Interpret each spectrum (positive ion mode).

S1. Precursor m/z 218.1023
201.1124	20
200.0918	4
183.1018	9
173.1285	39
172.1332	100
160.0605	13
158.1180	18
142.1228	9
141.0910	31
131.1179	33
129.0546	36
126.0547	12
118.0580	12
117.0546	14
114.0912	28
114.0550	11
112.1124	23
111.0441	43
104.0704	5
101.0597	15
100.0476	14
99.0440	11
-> Assigned ions: 129.0546 C6H9O3+, 111.0441 C6H7O2+. Ion formula probably C9H16NO5+. Estimated probability 0.57. It comes off at 2.3 min.

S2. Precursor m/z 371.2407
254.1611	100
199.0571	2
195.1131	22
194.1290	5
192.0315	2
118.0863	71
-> Small ions: 118.0863 C5H12NO2+. No formula scored well. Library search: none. It comes off at 2.3 min.

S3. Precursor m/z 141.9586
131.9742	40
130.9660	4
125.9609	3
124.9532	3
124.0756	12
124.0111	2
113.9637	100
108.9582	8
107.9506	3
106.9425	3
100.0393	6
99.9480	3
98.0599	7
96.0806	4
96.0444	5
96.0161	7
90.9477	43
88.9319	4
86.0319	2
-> Likely iron adduct ion: FeC3H4NO2+. Estimated probability 0.97. It comes off at 2.3 min.

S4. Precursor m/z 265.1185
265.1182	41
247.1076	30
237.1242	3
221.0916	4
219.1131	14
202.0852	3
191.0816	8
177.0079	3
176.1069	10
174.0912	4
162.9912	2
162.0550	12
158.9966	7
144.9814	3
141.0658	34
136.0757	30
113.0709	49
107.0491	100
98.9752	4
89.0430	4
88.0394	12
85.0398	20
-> Mass differences fit H2O to 247.1076, CH2O2 to 219.1131, C5H7NO3 to 136.0757. Assigned ions: 141.0658 C6H9N2O2+, 113.0709 C5H9N2O+, 107.0491 C7H7O+. Tentatively CC(O)C1NC(=O)C(Cc2ccc(O)cc2)NC1=O or a related isomer (C13H16N2O4, [M+H]+). Estimated probability 0.59. It comes off at 2.4 min.
Structure candidates for C13H16N2O4 [M+H]+, most likely first: CC(O)C1NC(=O)C(Cc2ccc(O)cc2)NC1=O (0.59) | O=C1NC(Cc2ccc(O)cc2)C(=O)NC1CCO (in silico) (0.04) | not listed (0.37)

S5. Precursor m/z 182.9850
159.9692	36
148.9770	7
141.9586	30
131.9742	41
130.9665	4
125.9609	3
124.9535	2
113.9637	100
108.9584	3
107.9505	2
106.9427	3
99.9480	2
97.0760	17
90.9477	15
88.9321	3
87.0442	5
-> Likely inorganic or metal-containing ion. Estimated probability 0.80. It comes off at 2.5 min.

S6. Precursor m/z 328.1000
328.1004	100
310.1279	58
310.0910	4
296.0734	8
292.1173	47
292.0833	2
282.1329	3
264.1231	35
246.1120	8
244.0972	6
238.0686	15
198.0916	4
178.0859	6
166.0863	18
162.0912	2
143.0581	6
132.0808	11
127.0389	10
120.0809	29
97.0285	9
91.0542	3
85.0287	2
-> Mass differences fit CH4O to 296.0734. Small ions: 132.0808 C9H10N+, 120.0809 C8H10N+, 97.0285 C5H5O2+, 91.0542 C7H7+. Often a marker: 120.0809 (phenylalanine immonium); isomers are possible. No formula scored well. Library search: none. It comes off at 2.5 min.

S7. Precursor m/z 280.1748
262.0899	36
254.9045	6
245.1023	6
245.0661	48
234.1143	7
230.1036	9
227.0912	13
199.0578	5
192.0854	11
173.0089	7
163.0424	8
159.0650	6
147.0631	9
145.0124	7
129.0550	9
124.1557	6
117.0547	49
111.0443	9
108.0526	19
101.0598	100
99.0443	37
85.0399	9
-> Assigned ions: 145.0124 C5H5O5+, 129.0550 C6H9O3+, 117.0547 C5H9O3+, 111.0443 C6H7O2+, 101.0598 C5H9O2+, 99.0443 C5H7O2+. Ion formula probably C12H26NO6+. Estimated probability 0.63. It comes off at 2.5 min.

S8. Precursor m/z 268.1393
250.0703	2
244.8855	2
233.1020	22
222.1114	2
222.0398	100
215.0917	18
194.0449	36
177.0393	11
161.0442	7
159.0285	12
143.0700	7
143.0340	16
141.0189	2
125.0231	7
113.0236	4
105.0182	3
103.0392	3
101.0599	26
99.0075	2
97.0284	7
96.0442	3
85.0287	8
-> Mass differences fit H2O + NH3 to 233.1020. Ion formula probably C10H22NO7+. This ion alone may not settle the call. It comes off at 2.5 min.

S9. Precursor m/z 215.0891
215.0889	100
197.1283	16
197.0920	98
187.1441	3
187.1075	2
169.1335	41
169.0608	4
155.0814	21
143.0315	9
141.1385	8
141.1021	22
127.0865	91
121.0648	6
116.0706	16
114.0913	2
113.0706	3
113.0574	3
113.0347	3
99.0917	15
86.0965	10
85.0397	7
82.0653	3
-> Composition C8H16NaO5+; not identified further. This ion alone may not settle the call. Much of the strong signal is not assigned to this ion. It comes off at 2.6 min.

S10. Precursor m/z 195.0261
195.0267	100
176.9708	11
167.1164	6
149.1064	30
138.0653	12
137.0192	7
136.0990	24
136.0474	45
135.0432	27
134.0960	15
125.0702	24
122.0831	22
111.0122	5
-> Composition C7H8NaO5+; not identified further. This ion alone may not settle the call. It comes off at 2.6 min.

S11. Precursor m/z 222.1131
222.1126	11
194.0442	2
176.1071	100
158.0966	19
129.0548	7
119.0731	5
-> Mass differences fit CH2O2 to 176.1071, CH2O2 + H2O to 158.0966. Assigned ions: 176.1071 C11H14NO+, 158.0966 C11H12N+, 129.0548 C6H9O3+. Tentatively 2-(2-oxopropylamino)-3-phenylpropanoic acid, CC(=O)CNC(Cc1ccccc1)C(=O)O (C12H15NO3, [M+H]+). Estimated probability 0.55. It comes off at 2.6 min.
Structure candidates for C12H15NO3 [M+H]+, most likely first: 2-(2-oxopropylamino)-3-phenylpropanoic acid, CC(=O)CNC(Cc1ccccc1)C(=O)O (0.55) | not listed (0.45)

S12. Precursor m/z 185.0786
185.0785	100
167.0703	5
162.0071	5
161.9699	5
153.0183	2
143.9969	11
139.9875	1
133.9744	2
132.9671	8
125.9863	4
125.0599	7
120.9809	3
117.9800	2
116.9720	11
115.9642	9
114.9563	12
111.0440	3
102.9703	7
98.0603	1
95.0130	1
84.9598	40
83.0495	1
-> Likely inorganic or metal-containing ion. Estimated probability 0.80. It comes off at 2.6 min.

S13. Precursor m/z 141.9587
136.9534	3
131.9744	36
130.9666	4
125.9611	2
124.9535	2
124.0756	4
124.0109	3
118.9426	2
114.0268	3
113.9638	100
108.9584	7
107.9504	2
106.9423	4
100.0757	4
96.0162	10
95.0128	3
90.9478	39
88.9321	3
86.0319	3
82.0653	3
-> Likely inorganic or metal-containing ion. Estimated probability 0.80. It comes off at 2.7 min.

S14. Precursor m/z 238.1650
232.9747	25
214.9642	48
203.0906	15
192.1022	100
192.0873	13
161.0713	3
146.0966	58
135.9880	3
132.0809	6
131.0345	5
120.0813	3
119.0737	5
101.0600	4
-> Ion formula probably C11H20N5O+. This ion alone may not settle the call. It comes off at 2.7 min.

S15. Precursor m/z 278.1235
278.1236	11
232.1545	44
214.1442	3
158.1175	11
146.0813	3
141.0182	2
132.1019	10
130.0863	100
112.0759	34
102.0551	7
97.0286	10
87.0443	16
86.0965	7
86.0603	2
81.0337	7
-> Ion formula probably C11H20NO7+. Estimated probability 0.51. It comes off at 2.7 min.

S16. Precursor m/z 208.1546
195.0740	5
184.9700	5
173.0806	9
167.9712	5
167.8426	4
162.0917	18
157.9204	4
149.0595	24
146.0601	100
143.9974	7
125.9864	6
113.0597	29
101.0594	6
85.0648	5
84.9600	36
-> Ion formula probably C9H22NO4+. The call may need more than this one scan. Much of the strong signal is not assigned to this ion. It comes off at 2.8 min.

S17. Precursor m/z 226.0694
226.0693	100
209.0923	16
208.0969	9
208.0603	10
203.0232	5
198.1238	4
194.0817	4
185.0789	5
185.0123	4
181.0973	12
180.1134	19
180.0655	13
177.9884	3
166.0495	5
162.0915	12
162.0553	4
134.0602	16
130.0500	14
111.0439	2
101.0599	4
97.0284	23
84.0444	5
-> Composition C8H13NNaO5+; not identified further. This ion alone may not settle the call. It comes off at 2.8 min.

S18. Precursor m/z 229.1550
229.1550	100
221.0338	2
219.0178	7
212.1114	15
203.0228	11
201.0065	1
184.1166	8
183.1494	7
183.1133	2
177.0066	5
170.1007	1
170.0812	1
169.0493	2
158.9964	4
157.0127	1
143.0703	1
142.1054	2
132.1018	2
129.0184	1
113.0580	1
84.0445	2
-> Mass differences fit CH2O2 to 183.1494, C2H6O to 183.1133. Ion formula probably C11H21N2O3+. The call may need more than this one scan. It comes off at 2.8 min.

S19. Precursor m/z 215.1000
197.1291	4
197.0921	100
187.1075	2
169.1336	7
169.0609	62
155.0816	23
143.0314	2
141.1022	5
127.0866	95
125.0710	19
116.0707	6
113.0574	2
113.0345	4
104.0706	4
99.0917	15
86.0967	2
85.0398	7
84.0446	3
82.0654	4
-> Fragment formulas: 197.0921 C9H13N2O3+, 169.0609 C7H9N2O3+, 127.0866 C6H11N2O+. Ion formula probably C9H15N2O4+. Estimated probability 0.84. It comes off at 2.8 min.

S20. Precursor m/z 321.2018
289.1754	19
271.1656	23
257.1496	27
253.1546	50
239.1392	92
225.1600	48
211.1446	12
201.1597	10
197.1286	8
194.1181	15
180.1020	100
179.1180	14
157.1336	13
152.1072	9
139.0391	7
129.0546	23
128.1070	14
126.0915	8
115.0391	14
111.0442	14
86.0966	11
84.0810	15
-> Mass differences fit CH4O to 289.1754. Ion formula probably C14H29N2O6+. The call may need more than this one scan. Estimated probability 0.59. It comes off at 2.9 min.

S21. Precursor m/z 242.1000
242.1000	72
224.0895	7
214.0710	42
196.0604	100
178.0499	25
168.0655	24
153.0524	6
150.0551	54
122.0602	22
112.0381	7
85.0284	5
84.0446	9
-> Peaks explained: 168.0655 C8H10NO3+, 150.0551 C8H8NO2+, 122.0602 C7H8NO+, 84.0446 C4H6NO+. Ion formula probably C9H17NNaO5+. It comes off at 3.0 min.

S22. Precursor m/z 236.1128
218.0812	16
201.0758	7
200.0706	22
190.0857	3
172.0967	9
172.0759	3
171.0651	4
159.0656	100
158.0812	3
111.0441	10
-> Fragment formulas: 172.0967 C8H14NO3+, 171.0651 C8H11O4+, 159.0656 C7H11O4+, 111.0441 C6H7O2+. Likely triacetin, CC(=O)OCC(COC(C)=O)OC(C)=O (C9H14O6, [M+NH4]+). Estimated probability 0.75. It comes off at 3.0 min.
Structure candidates for C9H14O6 [M+NH4]+, most likely first: triacetin, CC(=O)OCC(COC(C)=O)OC(C)=O (0.75) | 1,1-diacetyloxypropan-2-yl acetate, CC(=O)OC(C)C(OC(C)=O)OC(C)=O (0.04) | not listed (0.21)

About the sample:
Organism: Serratia plymuthica
Mass spectrometer: Q-Exactive
Preparation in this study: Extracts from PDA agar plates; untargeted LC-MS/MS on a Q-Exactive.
Run details: medium: PDA agar; treatment: monoculture
Title: Fusarium - Serratia Interaction
